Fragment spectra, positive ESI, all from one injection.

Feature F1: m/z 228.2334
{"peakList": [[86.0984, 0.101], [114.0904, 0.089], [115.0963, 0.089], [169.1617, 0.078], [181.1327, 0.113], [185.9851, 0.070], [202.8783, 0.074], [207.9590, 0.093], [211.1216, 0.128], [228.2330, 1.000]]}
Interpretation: Tentative composition C14H30NO+. A better scan would help confirm this. It comes off at 6.2 min.

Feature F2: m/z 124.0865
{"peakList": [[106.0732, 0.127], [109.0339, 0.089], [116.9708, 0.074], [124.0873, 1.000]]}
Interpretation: Tentative composition C6H10N3+. It comes off at 6.3 min.

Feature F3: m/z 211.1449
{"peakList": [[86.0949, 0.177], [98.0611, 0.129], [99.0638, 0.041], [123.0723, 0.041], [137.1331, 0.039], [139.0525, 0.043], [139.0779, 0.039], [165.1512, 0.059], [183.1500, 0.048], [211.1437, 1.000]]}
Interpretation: Tentative composition C11H19N2O2+. It comes off at 6.6 min.

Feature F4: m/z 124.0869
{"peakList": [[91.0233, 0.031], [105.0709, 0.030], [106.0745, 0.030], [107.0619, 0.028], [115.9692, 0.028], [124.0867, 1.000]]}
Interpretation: Ion C6H10N3+, likely [M+H]+ of C6H9N3; structure open. It comes off at 7.4 min.

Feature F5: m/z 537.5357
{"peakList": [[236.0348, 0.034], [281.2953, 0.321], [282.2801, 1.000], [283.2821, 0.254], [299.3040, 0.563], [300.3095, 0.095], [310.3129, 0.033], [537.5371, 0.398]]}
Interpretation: Ion formula C34H69N2O2+; adduct and structure open. A better scan would help confirm this. It comes off at 7.5 min.

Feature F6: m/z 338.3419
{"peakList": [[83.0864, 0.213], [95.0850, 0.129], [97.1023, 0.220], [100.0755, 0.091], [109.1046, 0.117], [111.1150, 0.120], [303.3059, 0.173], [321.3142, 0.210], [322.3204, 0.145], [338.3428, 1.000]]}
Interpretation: Ion formula C22H44NO+; adduct and structure open. A better scan would help confirm this. It comes off at 7.7 min.

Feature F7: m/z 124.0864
{"peakList": [[81.0315, 0.027, "C3H3N3+•"], [83.0596, 0.114, "C4H7N2+ (C2H3N lost)"], [105.0526, 0.025], [108.0423, 0.021], [115.9678, 0.023], [116.9722, 0.024], [124.0861, 1.000, "C6H10N3+ precursor"]]}
Interpretation: Tentative composition C6H10N3+. Estimated probability 0.86. It comes off at 7.8 min.

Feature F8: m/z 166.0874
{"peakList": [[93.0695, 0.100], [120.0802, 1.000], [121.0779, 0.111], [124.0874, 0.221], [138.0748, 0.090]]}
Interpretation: By mass alone: 120.0802 C8H10N+, 93.0695 C7H9+. Candidate ion formulas, none certain: C9H12NO2+, score 0.32. It comes off at 8.1 min.

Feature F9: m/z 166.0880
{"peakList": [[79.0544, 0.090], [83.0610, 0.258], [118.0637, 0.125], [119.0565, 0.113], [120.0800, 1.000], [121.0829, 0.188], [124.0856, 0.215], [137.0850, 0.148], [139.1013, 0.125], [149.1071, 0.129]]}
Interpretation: By mass alone: 79.0544 C6H7+. It comes off at 8.6 min.

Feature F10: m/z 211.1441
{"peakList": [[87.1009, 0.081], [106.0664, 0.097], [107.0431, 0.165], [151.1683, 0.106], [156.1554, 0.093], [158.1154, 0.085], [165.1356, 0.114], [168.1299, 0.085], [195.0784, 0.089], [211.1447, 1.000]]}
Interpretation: Ion formula C11H19N2O2+; adduct and structure open. A better scan would help confirm this. It comes off at 8.7 min.

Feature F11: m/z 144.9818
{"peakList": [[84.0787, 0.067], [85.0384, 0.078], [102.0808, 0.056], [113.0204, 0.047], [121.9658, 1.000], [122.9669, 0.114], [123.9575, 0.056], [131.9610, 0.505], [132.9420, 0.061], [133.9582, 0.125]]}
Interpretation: Reads as inorganic or metal-containing ion. Estimated probability 0.80. It comes off at 8.9 min.

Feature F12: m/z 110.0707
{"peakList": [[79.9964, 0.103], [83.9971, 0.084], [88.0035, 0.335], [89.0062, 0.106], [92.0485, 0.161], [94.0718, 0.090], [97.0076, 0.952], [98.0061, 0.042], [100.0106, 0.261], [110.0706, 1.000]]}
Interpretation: Ion C5H8N3+, likely [M+H]+ of C5H7N3; structure open. Some main peaks are unassigned, so the spectrum may be mixed. It comes off at 9.1 min.

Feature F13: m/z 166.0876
{"peakList": [[82.0459, 0.048], [103.0546, 0.068, "C8H7+ (CH5NO2 lost)"], [108.0425, 0.048], [120.0809, 1.000, "C8H10N+ phenylalanine immonium"], [121.0874, 0.111, "C8H11N+•"], [124.0865, 0.137], [125.0796, 0.151], [131.0485, 0.114, "C9H7O+ (H2O + NH3 lost)"], [149.0561, 0.076], [166.0908, 0.358]]}
Interpretation: Likely Phenylalanine, NC(Cc1ccccc1)C(=O)O (C9H11NO2, [M+H]+). Estimated probability 0.86. It comes off at 9.1 min.
Chance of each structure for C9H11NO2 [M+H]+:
- Phenylalanine, NC(Cc1ccccc1)C(=O)O, p=0.86
- something else, p=0.14

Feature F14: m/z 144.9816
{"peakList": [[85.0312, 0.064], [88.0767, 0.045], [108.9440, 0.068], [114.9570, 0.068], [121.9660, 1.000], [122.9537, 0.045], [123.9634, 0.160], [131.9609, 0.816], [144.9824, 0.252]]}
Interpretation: Reads as inorganic or metal-containing ion. Estimated probability 0.80. It comes off at 9.4 min.

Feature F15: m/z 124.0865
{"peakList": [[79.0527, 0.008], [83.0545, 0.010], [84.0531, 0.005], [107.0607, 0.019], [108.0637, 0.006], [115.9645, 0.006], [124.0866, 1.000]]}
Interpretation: Ion C6H10N3+, likely [M+H]+ of C6H9N3; structure open. It comes off at 9.5 min.

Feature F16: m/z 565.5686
{"peakList": [[281.2955, 0.229, "C18H37N2+"], [282.2809, 1.000], [283.2857, 0.220], [299.3065, 0.357, "C18H39N2O+"], [309.3260, 0.202, "C20H41N2+"], [310.3114, 0.927, "C20H40NO+"], [311.3141, 0.136], [327.3361, 0.381, "C20H43N2O+"], [328.3388, 0.106], [565.5660, 0.508, "C36H73N2O2+ precursor"]]}
Interpretation: Ion formula C36H73N2O2+; adduct and structure open. Estimated probability 1.00. It comes off at 9.5 min.

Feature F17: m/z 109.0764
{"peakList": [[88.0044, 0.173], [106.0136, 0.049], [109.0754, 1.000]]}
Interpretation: Tentative composition C6H9N2+. A better scan would help confirm this. It comes off at 9.8 min.

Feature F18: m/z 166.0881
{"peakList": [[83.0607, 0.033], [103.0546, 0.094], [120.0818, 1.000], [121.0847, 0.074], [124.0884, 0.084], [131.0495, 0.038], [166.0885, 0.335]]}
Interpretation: Tentative composition C6H16NO2S+. A better scan would help confirm this. It comes off at 9.9 min.

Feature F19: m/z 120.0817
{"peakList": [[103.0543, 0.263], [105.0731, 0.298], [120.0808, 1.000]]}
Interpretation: Tentative composition C8H10N+. A better scan would help confirm this. It comes off at 9.9 min.

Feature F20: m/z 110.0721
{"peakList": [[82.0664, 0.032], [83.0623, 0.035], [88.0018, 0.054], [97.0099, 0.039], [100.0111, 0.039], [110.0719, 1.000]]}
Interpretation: Ion formula C5H8N3+; adduct and structure open. A better scan would help confirm this. It comes off at 9.9 min.

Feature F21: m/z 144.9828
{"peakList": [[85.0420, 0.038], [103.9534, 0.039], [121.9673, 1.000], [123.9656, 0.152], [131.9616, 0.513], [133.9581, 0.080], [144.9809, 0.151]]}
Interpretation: Reads as inorganic or metal-containing ion. Estimated probability 0.80. It comes off at 9.9 min.

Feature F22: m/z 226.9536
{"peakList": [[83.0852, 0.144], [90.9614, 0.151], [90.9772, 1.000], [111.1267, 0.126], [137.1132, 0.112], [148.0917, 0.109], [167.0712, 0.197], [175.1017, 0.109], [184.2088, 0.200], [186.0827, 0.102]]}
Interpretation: Reads as salt cluster ion (C3HO4F3Na3+). A better scan would help confirm this. Estimated probability 0.94. It comes off at 9.9 min.

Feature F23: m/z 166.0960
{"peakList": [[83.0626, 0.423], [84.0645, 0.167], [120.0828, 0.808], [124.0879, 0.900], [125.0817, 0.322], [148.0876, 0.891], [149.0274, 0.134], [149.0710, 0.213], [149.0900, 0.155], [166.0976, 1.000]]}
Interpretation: No confident match or formula. It comes off at 10.0 min.

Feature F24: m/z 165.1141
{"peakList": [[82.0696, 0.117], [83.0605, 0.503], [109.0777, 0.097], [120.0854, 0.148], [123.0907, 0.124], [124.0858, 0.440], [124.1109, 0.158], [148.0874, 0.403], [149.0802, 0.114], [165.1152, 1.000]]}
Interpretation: The ion at 83.0605 would be the monomer if this is a proton-bound dimer. Mass differences fit NH3 to 148.0874. Candidate ion formulas, none certain: C8H13N4+, score 0.86. The first would be C8H12N4 as [M+H]+. Assuming C8H13N4+: peaks explained: 148.0874 C8H10N3+, 124.0858 C6H10N3+, 123.0907 C7H11N2+, 83.0605 C4H7N2+. It comes off at 10.0 min.

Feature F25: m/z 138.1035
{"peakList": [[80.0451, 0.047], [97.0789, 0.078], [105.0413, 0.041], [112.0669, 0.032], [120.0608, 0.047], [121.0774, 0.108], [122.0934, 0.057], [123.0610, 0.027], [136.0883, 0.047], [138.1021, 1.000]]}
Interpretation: Tentative composition C7H12N3+. A better scan would help confirm this. It comes off at 10.0 min.

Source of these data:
Organism listed for the study: Homo sapiens
MS platform: maXis
Strain: Streptococcus salivarius SK126
Material: culture supernatant
Method: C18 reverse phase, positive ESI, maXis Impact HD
Medium: tryptic soy broth
Setting: aerobic
Extract: SPE, 100% methanol elution
Title: HMP cultures full set
Tags: bacteria, cultures, gut
